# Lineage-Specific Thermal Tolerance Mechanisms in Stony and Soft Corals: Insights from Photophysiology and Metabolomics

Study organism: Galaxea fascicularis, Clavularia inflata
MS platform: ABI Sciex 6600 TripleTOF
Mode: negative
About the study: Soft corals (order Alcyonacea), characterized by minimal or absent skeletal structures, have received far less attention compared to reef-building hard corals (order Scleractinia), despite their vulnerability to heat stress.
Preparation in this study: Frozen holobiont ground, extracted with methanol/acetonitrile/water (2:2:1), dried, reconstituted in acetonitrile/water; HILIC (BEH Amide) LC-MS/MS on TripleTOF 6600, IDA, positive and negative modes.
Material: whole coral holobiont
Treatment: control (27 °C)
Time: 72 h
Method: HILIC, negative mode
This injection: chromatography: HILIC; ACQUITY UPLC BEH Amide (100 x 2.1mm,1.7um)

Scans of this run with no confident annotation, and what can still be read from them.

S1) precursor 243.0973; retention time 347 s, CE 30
149.071;1000 C8H9N2O-, 122.063;163, 81.046;155 C4H5N2-, 73.031;147 C3H5O2-
109.077;145 C6H9N2-, 166.075;137, 153.068;111 C7H9N2O2-, 119.062;103 C7H7N2-
131.060;98 C8H7N2-, 165.068;89 C8H9N2O2-, 121.055;85, 59.014;72 C2H3O2-
121.071;58, 58.007;50
Best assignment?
Ion formula probably C10H15N2O5-. Confidence 0.53.

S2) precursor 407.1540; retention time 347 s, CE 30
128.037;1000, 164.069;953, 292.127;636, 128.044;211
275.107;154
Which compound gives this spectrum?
Tentatively Asn-Glu-Phe, NC(=O)CC(N)C(=O)NC(CCC(=O)O)C(=O)NC(Cc1ccccc1)C(=O)O or a related isomer (C18H24N4O7, [M-H]-). A better scan would help confirm this. Confidence 0.52.
Candidates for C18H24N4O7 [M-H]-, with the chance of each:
- Asn-Glu-Phe, NC(=O)CC(N)C(=O)NC(CCC(=O)O)C(=O)NC(Cc1ccccc1)C(=O)O, p=0.34
- not listed, p=0.66

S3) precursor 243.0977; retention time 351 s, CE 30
149.072;1000 C8H9N2O-, 122.060;162 C7H8NO-, 73.030;119 C3H5O2-, 81.046;102 C4H5N2-
153.065;80 C7H9N2O2-, 109.076;68 C6H9N2-, 121.052;46 C4H9O4-, 131.061;40 C8H7N2-
59.015;38, 120.046;37, 108.045;37, 116.950;37
107.059;33, 137.070;31
Annotation?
Ion formula probably C10H15N2O5-. Confidence 0.53.

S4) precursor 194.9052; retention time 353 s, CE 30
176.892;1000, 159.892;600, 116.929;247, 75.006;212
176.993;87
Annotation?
Likely inorganic or metal-containing ion. Confidence 0.80.

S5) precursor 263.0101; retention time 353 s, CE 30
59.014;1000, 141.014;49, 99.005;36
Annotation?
Reads as salt cluster ion (C6H10O7Na3-). Confidence 0.97.

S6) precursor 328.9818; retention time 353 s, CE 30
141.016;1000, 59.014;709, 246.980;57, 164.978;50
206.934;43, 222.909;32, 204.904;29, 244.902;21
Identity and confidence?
Fragments with one fitting formula: 59.014 C2H3O2-. Tentative formulas, best first: C7H10N2O9PS- (91% of fragment height).

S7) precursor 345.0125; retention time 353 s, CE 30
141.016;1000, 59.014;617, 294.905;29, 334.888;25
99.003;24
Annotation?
Reads as salt cluster ion (C8H13O9Na4-). Confidence 0.91.

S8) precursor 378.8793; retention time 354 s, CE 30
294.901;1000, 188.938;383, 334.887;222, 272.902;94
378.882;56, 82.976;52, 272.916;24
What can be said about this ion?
Likely inorganic or metal-containing ion. Confidence 0.80.

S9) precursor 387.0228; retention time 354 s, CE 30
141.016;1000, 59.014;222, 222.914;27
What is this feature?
Reads as salt cluster ion (C10H15O10Na4-). Confidence 0.89.

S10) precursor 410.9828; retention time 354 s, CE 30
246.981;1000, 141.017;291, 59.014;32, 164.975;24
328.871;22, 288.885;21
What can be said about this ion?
Likely inorganic or metal-containing ion. A better scan would help confirm this. Confidence 0.76.

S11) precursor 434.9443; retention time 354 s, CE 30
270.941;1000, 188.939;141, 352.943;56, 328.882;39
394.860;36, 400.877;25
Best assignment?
Likely inorganic or metal-containing ion. Confidence 0.80.

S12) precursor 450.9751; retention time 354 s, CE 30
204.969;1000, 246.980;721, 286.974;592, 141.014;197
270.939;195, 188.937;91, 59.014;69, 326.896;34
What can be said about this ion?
Likely inorganic or metal-containing ion. Confidence 0.80.

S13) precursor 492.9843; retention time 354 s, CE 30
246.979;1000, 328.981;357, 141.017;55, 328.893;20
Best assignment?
Likely inorganic or metal-containing ion. Confidence 0.80.

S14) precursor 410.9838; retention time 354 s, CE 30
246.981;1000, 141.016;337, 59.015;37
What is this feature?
Likely inorganic or metal-containing ion. A better scan would help confirm this. Confidence 0.78.

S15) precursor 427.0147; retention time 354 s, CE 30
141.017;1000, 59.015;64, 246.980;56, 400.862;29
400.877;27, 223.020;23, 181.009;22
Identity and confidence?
Reads as salt cluster ion (C10H16O11Na5-). Confidence 0.88.

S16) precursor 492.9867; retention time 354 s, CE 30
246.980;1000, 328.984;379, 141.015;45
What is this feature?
Likely inorganic or metal-containing ion. Confidence 0.80.

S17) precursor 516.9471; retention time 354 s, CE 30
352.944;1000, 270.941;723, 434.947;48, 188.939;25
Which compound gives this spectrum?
Likely inorganic or metal-containing ion. Confidence 0.80.

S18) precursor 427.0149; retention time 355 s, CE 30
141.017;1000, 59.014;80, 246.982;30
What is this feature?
Reads as salt cluster ion (C10H16O11Na5-). Confidence 0.88.

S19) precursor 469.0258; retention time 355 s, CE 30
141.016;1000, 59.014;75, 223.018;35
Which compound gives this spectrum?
Reads as salt cluster ion (C12H18O12Na5-). Confidence 0.92.

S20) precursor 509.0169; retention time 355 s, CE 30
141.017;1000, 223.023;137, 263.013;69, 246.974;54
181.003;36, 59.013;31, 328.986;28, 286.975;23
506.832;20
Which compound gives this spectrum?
Reads as salt cluster ion (C12H19O13Na6-). Confidence 0.65.

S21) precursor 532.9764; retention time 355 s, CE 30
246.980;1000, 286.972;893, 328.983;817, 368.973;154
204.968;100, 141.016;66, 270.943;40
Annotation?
Likely inorganic or metal-containing ion. Confidence 0.80.

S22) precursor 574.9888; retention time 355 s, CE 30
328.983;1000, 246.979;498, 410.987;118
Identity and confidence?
Likely inorganic or metal-containing ion. Confidence 0.80.

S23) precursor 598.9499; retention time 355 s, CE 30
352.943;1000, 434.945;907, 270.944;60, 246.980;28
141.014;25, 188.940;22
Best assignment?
Likely inorganic or metal-containing ion. Confidence 0.80.

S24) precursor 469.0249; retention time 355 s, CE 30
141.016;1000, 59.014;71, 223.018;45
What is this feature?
Reads as salt cluster ion (C12H18O12Na5-). Confidence 0.92.

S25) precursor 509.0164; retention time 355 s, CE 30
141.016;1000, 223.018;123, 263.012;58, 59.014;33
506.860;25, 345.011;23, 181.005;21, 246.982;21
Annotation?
Reads as salt cluster ion (C12H19O13Na6-). Confidence 0.65.

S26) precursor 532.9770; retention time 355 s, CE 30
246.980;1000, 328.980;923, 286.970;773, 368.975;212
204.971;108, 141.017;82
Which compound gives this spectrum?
Likely inorganic or metal-containing ion. Confidence 0.80.

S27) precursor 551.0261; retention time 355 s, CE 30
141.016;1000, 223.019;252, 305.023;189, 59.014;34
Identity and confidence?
Reads as salt cluster ion (C14H21O14Na6-). Confidence 0.94.

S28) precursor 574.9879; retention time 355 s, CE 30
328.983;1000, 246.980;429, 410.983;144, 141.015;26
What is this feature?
Likely inorganic or metal-containing ion. Confidence 0.80.

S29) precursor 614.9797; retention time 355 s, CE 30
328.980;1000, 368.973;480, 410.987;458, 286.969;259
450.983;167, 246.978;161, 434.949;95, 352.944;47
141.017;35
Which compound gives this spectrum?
Likely inorganic or metal-containing ion. Confidence 0.80.
